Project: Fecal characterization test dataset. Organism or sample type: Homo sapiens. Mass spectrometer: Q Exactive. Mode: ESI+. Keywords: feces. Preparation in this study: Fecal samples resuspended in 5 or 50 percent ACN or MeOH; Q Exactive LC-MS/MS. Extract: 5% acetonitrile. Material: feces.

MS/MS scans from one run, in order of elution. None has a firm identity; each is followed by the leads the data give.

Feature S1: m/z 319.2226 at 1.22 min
84.081 | 100 [C5H10N+]
319.222 | 69 [C15H31N2O5+ (precursor)]
130.086 | 64 [C6H12NO2+]
236.984 | 42
254.996 | 33
259.201 | 15 [C13H27N2O3+ loss of C2H4O2]
130.065 | 9 [C9H8N+]
273.004 | 8
70.065 | 8 [C4H8N+]
190.144 | 8 [C9H20NO3+]
Annotation: Tentative composition C15H31N2O5+. (p = 0.52).
Possible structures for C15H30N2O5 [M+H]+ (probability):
- Pegvaliase, COCCOCCCCCC(=O)NCCCCC(N)C(=O)O 23%
- something else 77%

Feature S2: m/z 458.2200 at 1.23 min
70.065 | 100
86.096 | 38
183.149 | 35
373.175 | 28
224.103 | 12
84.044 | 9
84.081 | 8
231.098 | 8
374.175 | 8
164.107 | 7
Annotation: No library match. No formula scored well. Low-mass fragments fit 164.107 C10H14NO+, 86.096 C5H12N+, 84.081 C5H10N+, 84.044 C4H6NO+, 70.065 C4H8N+.

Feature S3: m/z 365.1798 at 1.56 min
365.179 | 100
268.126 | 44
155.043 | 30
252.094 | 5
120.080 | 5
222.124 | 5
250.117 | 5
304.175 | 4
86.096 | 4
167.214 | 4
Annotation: Ion C15H26N4NaO5+, likely [M+Na]+ of C15H26N4O5; structure open.

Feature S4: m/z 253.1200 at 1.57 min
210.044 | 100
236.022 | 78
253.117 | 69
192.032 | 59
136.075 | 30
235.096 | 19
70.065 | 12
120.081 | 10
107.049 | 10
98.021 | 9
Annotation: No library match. No formula scored well. Low-mass fragments fit 136.075 C8H10NO+, 120.081 C8H10N+, 107.049 C7H7O+, 70.065 C4H8N+.

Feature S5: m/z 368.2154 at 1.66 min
368.217 | 100 [C16H31N3NaO5+ (precursor)]
142.047 | 57 [C4H9NNaO3+]
268.163 | 47 [C11H23N3NaO3+]
267.168 | 9 [C12H24N2NaO3+]
130.086 | 9 [C6H12NO2+]
201.122 | 9
306.214 | 8
164.068 | 7 [C7H11NNaO2+]
70.065 | 7 [C4H8N+]
281.149 | 7 [C14H21N2O4+ loss of C2H10NNaO]
Annotation: Tentative composition C16H31N3NaO5+. (p = 0.68).
Possible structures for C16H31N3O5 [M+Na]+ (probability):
- COCCC(NC(=O)C(CC(C)C)NC(=O)OC(C)(C)C)C(N)=O 29%
- CCOCC(NC(=O)C(CC(C)C)NC(=O)OC(C)(C)C)C(N)=O 6%
- something else 65%

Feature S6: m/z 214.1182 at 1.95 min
168.081 | 100
72.081 | 85 [C4H10N+]
154.065 | 46
141.102 | 37 [C7H13N2O+ loss of C2H3NO2]
127.086 | 37 [C6H11N2O+ loss of C3H5NO2]
186.124 | 23 [C8H16N3O2+ loss of CO]
70.065 | 20 [C4H8N+]
169.075 | 14
87.055 | 14 [C3H7N2O+]
169.099 | 13
Annotation: The ion is C9H16N3O3+. (p = 0.92).
Possible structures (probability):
- Asn-Val, CC(C)C(NC(=O)C(N)CC(N)=O)C(=O)O as [M+H-H2O]+ 14%
- 2-[(2S,5S)-3,6-dioxo-5-propan-2-ylpiperazin-2-yl]acetamide, CC(C)C1NC(=O)C(CC(N)=O)NC1=O as [M+H]+ (in silico) 7%
- something else 79%

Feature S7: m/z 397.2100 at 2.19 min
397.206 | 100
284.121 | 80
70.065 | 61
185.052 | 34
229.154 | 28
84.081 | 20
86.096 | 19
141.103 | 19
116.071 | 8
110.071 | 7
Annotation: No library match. No formula scored well. Low-mass fragments fit 141.103 C7H13N2O+, 116.071 C5H10NO2+, 110.071 C5H8N3+, 86.096 C5H12N+, 84.081 C5H10N+, 70.065 C4H8N+.

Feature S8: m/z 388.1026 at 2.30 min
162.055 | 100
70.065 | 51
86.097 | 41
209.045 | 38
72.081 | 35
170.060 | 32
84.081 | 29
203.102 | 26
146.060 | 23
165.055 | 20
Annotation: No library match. No formula scored well. Low-mass fragments fit 86.097 C5H12N+, 84.081 C5H10N+, 72.081 C4H10N+, 70.065 C4H8N+.
